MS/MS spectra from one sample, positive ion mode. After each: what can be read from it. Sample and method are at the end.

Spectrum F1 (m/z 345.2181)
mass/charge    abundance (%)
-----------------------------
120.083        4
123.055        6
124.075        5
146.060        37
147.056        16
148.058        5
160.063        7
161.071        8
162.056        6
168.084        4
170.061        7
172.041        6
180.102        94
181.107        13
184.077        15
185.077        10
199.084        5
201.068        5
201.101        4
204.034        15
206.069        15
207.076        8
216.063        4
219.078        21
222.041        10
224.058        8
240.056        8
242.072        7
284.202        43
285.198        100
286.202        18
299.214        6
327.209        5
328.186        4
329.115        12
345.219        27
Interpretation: The ion is C20H29N2O3+. A better scan would help confirm this. Observed at 347 s.

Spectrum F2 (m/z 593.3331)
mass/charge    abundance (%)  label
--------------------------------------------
124.076        6              C7H10NO+
164.071        1
180.102        100            C10H14NO2+
181.105        12
182.108        1
303.171        48             C17H23N2O3+
304.173        9
305.179        1
343.166        9              C19H23N2O4+
344.173        7
345.178        2
468.249        7              C26H34N3O5+
469.253        2
470.263        1
Interpretation: Tentatively Urobilinogen, CCC1=C(C)C(Cc2[nH]c(Cc3[nH]c(CC4NC(=O)C(C)=C4CC)c(C)c3CCC(=O)O)c(CCC(=O)O)c2C)NC1=O (C33H44N4O6, [M+H]+). Likely class: Tetrapyrroles and derivatives. Estimated probability 0.65. Observed at 348 s.
Structure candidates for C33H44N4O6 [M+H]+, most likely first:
Urobilinogen, CCC1=C(C)C(Cc2[nH]c(Cc3[nH]c(CC4NC(=O)C(C)=C4CC)c(C)c3CCC(=O)O)c(CCC(=O)O)c2C)NC1=O: 0.65
CCC1=C(C)C(Cc2[nH]c(Cc3[nH]c(CC4NC(=O)C(CC)=C4C)c(C)c3CCC(=O)O)c(CCC(=O)O)c2C)NC1=O: 0.06
not listed: 0.29

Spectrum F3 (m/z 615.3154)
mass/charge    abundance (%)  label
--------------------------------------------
146.058        6              C7H9NNaO+
148.073        1
180.102        17             C10H14NO2+
181.106        2
188.068        2
190.085        3
202.084        50             C10H13NNaO2+
203.087        6
281.162        3
303.171        7
304.173        1
313.153        100            C16H22N2NaO3+
314.155        17
315.167        7              C13H23N4O5+
316.170        1
325.152        45             C17H22N2NaO3+
326.155        7
327.165        3
329.119        3
343.166        2
347.128        5              C22H19O4+
365.139        3
366.152        2
367.163        3
490.233        7
491.236        2
492.244        1
508.213        2
615.313        28             C33H44N4NaO6+ (precursor)
Interpretation: Tentatively Urobilinogen, CCC1=C(C)C(Cc2[nH]c(Cc3[nH]c(CC4NC(=O)C(C)=C4CC)c(C)c3CCC(=O)O)c(CCC(=O)O)c2C)NC1=O (C33H44N4O6, [M+Na]+). Likely class: Tetrapyrroles and derivatives. Estimated probability 0.57. Observed at 348 s.
Structure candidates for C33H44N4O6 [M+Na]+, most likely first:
Urobilinogen, CCC1=C(C)C(Cc2[nH]c(Cc3[nH]c(CC4NC(=O)C(C)=C4CC)c(C)c3CCC(=O)O)c(CCC(=O)O)c2C)NC1=O: 0.57
CCC1=C(C)C(Cc2[nH]c(Cc3[nH]c(CC4NC(=O)C(CC)=C4C)c(C)c3CCC(=O)O)c(CCC(=O)O)c2C)NC1=O: 0.16
not listed: 0.27

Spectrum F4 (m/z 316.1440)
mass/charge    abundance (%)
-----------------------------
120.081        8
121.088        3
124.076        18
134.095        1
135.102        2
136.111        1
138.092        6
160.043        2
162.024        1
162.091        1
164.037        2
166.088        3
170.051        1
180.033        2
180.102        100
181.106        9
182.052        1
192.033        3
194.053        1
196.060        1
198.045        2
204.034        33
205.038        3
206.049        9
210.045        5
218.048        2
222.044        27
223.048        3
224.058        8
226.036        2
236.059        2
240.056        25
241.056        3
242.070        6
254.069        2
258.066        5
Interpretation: Probably not a sample metabolite as such: calcium adduct ion, CaC13H26NO5+. Estimated probability 0.51. Observed at 348 s.

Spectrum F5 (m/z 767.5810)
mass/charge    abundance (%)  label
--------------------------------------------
121.104        4
147.119        3
149.130        3
175.153        3
195.140        4
199.152        3
203.179        4
215.182        4
249.196        3
261.187        4
309.258        8              C23H33+
310.255        3
333.201        3
335.225        3
337.253        6              C24H33O+
339.268        10             C24H35O+
343.266        8
355.265        26             C24H35O2+
356.267        4
357.280        100            C24H37O2+
358.283        21
359.284        4
373.272        27
374.201        4
374.280        5
375.218        10             C22H31O5+
375.284        7
376.227        2
377.229        12
378.228        5
379.198        3
379.251        3
391.287        11
410.257        3
413.267        4
415.270        3
Interpretation: Tentatively CC(CCC(=O)OC1CCC2(C)C(C1)CC(O)C1C2CCC2(C)C(C(C)CCC(=O)O)CCC12)C1CCC2C3C(O)CC4CC(O)CCC4(C)C3CCC12C or a related isomer (C48H78O7, [M+H]+). Likely class: Steroids and steroid derivatives. Estimated probability 0.52. Observed at 363 s.
Structure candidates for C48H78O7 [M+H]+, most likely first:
CC(CCC(=O)OC1CCC2(C)C(CCC3C2CC(O)C2(C)C(C(C)CCC(=O)O)CCC32)C1)C1CCC2C3CCC4CC(O)CCC4(C)C3CC(O)C12C: 0.10
CC(CCC(=O)OC1CCC2(C)C(C1)CC(O)C1C2CCC2(C)C(C(C)CCC(=O)O)CCC12)C1CCC2C3C(O)CC4CC(O)CCC4(C)C3CCC12C: 0.10
CC(CCC(=O)O)C1CCC2C3C(O)CC4CC(OC(=O)CCC(C)C5CCC6C7CCC8CC(O)CCC8(C)C7CC(O)C56C)CCC4(C)C3CCC12C: 0.04
CC(CCC(=O)OC1CCC2(C)C(CCC3C2CC(O)C2(C)C(C(C)CCC(=O)O)CCC32)C1)C1CCC2C3C(O)CC4CC(O)CCC4(C)C3CCC12C: 0.03
not listed: 0.73

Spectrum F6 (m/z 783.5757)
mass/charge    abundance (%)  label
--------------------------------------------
145.101        3
149.132        2
163.148        1
201.164        1
215.180        3
245.154        3
247.170        1
255.175        1
259.170        1
309.258        55             C23H33+
310.261        15
311.266        2
319.243        3
327.269        4
337.253        21             C24H33O+
338.256        6
355.264        85             C24H35O2+
356.267        23
357.272        4
373.274        100            C24H37O3+
374.277        27
375.281        4
391.284        41             C24H39O4+
392.288        11
393.291        2
Interpretation: Tentative composition C48H79O8+. A better scan would help confirm this. Estimated probability 0.74. Observed at 365 s.

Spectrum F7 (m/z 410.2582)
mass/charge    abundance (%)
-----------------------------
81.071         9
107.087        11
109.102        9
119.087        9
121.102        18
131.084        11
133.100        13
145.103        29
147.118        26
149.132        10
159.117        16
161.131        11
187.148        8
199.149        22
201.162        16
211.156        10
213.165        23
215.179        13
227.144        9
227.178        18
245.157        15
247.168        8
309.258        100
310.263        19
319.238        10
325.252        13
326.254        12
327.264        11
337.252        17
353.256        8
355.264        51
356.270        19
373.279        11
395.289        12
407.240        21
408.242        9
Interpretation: Small ions: 159.117 C12H15+, 149.132 C11H17+. No confident formula. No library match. Observed at 368 s.

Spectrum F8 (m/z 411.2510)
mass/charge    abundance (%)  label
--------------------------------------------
95.086         1              C7H11+
105.071        1              C8H9+
107.085        2              C8H11+
135.115        1
143.085        1              C11H11+
145.101        4              C11H13+
146.104        1
147.116        2              C11H15+
157.100        1
159.117        2              C12H15+
161.096        1              C11H13O+
165.126        1
171.118        1              C13H15+
173.134        1
183.115        1
187.147        1
197.130        2
199.153        1
211.146        2
213.165        1
223.147        1
225.166        2
241.195        1              C18H25+
251.185        1
253.200        1
269.189        1              C19H25O+
309.259        1
325.247        1
353.247        1              C24H33O2+ (loss of H3NaO2)
354.253        1              C22H35NaO2+•
355.260        1              C22H36NaO2+ (loss of C2O2)
377.281        1
395.294        6
396.300        1
409.211        1
411.252        100            C24H36NaO4+ (precursor)
Interpretation: Tentative composition C24H36NaO4+. Estimated probability 0.77. Observed at 369 s.

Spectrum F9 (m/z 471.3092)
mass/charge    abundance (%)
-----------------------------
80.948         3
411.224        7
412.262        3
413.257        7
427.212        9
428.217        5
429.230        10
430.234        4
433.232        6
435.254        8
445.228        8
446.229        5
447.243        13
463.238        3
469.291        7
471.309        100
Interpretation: Tentative composition C27H44NaO5+. Another ion of the same compound would help confirm this. Observed at 372 s.

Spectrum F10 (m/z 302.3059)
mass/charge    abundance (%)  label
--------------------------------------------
88.076         7              C4H10NO+
106.088        8
107.089        4
284.295        15             C18H38NO+ (loss of H2O)
285.298        4
302.306        100            C18H40NO2+ (precursor)
Interpretation: The ion is C18H40NO2+. Estimated probability 1.00. Observed at 373 s.
Structure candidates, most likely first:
stearic acid, CCCCCCCCCCCCCCCCCC(=O)O as [M+NH4]+: 0.30
2,2'-(Tetradecylimino)diethanol, CCCCCCCCCCCCCCN(CCO)CCO as [M+H]+: 0.04
not listed: 0.66

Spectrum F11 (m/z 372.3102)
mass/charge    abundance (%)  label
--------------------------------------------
81.068         12
93.071         10             C7H9+
95.085         27             C7H11+
105.069        18             C8H9+
107.086        21             C8H11+
109.101        28             C8H13+
119.086        17             C9H11+
121.101        26             C9H13+
123.118        12             C9H15+
133.101        31             C10H13+
135.117        51             C10H15+
147.118        45             C11H15+
149.095        10
149.133        48             C11H17+
159.117        16             C12H15+
161.133        48             C12H17+
163.148        25             C12H19+
167.107        10             C10H15O2+
177.125        12
181.122        22             C11H17O2+
187.148        19             C14H19+
189.165        15
195.138        18             C12H19O2+
201.163        13             C15H21+
215.180        22
221.155        22
243.207        11
247.171        30
249.183        19
261.184        20
263.201        10
275.203        18
321.258        21
339.266        18
357.280        100
358.286        17
Interpretation: Tentative composition C21H42NO4+. A better scan would help confirm this. Estimated probability 0.86. Observed at 381 s.

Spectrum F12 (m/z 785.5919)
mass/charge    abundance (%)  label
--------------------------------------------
135.118        2
161.134        1
167.106        1
175.148        2
189.167        2
195.136        2
201.166        2
203.180        1
215.181        3
221.152        3
229.195        3
243.212        3
247.170        1
261.188        1
263.200        2
319.242        1
321.260        3
322.262        1
337.250        4
339.270        8
340.272        3
355.263        10             C24H35O2+
356.265        3
357.279        100            C24H37O2+
358.283        25
359.285        3
373.275        7              C24H37O3+
374.277        1
375.289        3
393.260        2
399.176        1
473.319        2
Interpretation: The ion is C48H81O8+. A better scan would help confirm this. Estimated probability 0.97. Observed at 388 s.
Structure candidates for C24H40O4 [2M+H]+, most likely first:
Deoxycholic acid, CC(CCC(=O)O)C1CCC2C3CCC4CC(O)CCC4(C)C3CC(O)C12C: 0.30
not listed: 0.70

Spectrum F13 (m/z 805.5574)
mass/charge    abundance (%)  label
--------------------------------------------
357.280        4
358.288        2
397.310        2
413.267        64
414.269        16
415.283        100
416.285        19
417.299        2
433.292        13             C24H42NaO5+
434.300        2
437.279        1
443.312        2
473.324        2
474.325        1
489.299        3
507.307        2
Interpretation: Tentative composition C48H78NaO8+. Another ion of the same compound would help confirm this. Estimated probability 0.70. Observed at 389 s.

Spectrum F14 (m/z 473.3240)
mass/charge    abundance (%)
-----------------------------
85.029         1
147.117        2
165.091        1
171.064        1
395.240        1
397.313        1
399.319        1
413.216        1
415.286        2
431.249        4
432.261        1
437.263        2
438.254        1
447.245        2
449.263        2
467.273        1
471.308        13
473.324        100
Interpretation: Tentative composition C27H46NaO5+. A better scan would help confirm this. Observed at 390 s.

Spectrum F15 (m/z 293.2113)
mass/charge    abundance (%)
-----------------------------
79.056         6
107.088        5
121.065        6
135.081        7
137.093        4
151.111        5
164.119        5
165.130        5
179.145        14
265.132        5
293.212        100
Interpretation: The ion is C18H29O3+. Observed at 391 s.

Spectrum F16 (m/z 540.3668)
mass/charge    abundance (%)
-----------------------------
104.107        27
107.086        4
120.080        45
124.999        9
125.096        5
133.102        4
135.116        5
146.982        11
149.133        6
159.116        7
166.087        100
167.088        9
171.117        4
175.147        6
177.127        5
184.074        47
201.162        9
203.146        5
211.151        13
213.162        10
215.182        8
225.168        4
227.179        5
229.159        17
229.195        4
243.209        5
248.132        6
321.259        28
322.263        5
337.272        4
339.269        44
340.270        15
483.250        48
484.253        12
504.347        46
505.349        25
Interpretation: Small ions: 166.087 C9H12NO2+, 104.107 C5H14NO+. No confident formula. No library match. Observed at 401 s.

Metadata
Source: Acinonyx jubatus
Mass spectrometer: maXis
Time: DAY 5
Method: C18 positive ESI maXis
Treatment: diet change to new meat diet
Material: feces
Health: healthy
Study: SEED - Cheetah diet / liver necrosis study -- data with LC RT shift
